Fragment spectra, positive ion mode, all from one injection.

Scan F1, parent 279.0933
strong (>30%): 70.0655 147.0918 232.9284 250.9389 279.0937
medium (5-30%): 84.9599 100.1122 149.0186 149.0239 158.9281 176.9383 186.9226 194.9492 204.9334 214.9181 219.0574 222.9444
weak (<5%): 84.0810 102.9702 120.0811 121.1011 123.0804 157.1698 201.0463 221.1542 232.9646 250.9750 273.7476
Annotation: Low-mass fragments fit 123.0804 C8H11O+, 100.1122 C6H14N+, 70.0655 C4H8N+. Commonly read as 70.0655 (proline immonium), though other structures fit.

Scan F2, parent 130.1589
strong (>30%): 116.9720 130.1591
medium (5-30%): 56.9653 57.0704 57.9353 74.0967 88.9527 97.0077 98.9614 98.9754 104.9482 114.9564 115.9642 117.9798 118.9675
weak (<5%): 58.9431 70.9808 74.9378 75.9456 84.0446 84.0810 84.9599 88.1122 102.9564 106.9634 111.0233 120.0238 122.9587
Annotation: Ion formula probably C8H20N+. Some main peaks are unassigned, so the spectrum may be mixed.

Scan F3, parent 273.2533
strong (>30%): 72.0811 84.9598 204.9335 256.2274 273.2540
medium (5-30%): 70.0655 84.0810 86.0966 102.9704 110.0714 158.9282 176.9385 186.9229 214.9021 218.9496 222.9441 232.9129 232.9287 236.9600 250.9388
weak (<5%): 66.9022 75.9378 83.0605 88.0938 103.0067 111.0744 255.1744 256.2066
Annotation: Precursor loses NH3 to 256.2274. Low-mass fragments fit 86.0966 C5H12N+, 84.0810 C5H10N+, 72.0811 C4H10N+, 70.0655 C4H8N+. Commonly read as 86.0966 (leucine or isoleucine immonium), 84.0810 (lysine or pipecolate immonium), though other structures fit.

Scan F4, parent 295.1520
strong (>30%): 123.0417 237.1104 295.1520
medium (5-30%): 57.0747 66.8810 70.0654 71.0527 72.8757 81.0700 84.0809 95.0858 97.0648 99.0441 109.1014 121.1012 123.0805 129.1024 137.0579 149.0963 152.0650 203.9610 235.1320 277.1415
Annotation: Precursor loses H2O to 277.1415, C2H4O2 to 235.1320. Low-mass fragments fit 129.1024 C6H13N2O+, 123.0805 C8H11O+, 121.1012 C9H13+, 109.1014 C8H13+, 99.0441 C5H7O2+, 97.0648 C6H9O+, 95.0858 C7H11+, 84.0809 C5H10N+, 81.0700 C6H9+, 70.0654 C4H8N+. Commonly read as 84.0809 (lysine or pipecolate immonium), 70.0654 (proline immonium), though other structures fit. Tentative formulas, best first: C12H19N6O3+ (85% of fragment height).

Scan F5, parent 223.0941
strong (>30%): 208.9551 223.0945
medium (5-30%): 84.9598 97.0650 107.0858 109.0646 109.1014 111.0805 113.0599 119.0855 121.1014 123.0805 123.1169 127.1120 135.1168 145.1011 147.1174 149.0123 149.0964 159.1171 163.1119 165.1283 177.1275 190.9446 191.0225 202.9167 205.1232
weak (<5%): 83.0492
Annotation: Ion formula probably C10H16NaO4+. This spectrum alone may not be enough to confirm it.

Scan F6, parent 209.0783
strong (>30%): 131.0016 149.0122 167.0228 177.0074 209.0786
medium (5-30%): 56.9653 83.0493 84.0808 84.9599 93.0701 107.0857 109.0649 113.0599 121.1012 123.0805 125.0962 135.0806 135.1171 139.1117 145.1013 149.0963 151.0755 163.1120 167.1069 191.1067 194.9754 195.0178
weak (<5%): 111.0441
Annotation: Ion formula probably C9H14NaO4+. This spectrum alone may not be enough to confirm it. Some main peaks are unassigned, so the spectrum may be mixed.

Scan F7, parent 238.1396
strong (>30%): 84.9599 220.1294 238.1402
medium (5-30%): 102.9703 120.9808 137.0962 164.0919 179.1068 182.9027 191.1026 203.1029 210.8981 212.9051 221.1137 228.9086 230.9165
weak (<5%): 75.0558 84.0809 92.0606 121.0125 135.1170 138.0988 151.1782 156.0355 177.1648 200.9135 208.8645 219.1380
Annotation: Precursor loses NH3 to 221.1137, H2O to 220.1294, H2O + NH3 to 203.1029. Low-mass fragments fit 164.0919 C6H14NO4+.

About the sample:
Instrument: Q Exactive
Preparation in this study: Chemical standards in a well plate, analysed on a Q Exactive in positive mode.
Run details: run type: standard; method: Q Exactive, positive mode
Title: MSMS-Chooser - GNPS00001
MassIVE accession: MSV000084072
